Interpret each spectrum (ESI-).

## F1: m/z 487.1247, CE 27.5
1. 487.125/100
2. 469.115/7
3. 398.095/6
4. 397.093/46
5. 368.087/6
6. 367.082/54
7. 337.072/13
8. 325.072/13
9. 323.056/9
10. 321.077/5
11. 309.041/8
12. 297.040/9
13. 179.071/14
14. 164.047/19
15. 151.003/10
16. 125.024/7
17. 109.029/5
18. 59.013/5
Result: Tentative composition C24H23O11-. (p = 0.65).
Annotated peaks: 164.047 = C9H8O3-•; 179.071 = C10H11O3-; 297.040 = C16H9O6-; 309.041 = C17H9O6-; 321.077 = C19H13O5-; 323.056 = C18H11O6-; 325.072 = C18H13O6-; 337.072 = C19H13O6-; 367.082 = C20H15O7-; 397.093 = C21H17O8-; 469.115 = C24H21O10-; 487.125 = C24H23O11- precursor

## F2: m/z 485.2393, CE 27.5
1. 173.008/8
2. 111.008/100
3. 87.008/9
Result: Ranked ion formulas (unconfirmed): C25H33N4O6- 0.09. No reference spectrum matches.

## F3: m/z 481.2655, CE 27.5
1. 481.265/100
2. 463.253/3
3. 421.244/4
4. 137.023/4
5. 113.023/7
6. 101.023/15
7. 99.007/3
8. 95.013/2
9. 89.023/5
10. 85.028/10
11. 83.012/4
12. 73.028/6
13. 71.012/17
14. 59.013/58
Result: Ranked ion formulas (unconfirmed): C23H37N4O7- 0.25. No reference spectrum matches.

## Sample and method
Source given for the study: Bombax ceiba
Acquired on: Q Exactive
Title: Reference metabolome of Bombax ceiba, several tissues, redundant spectra removed
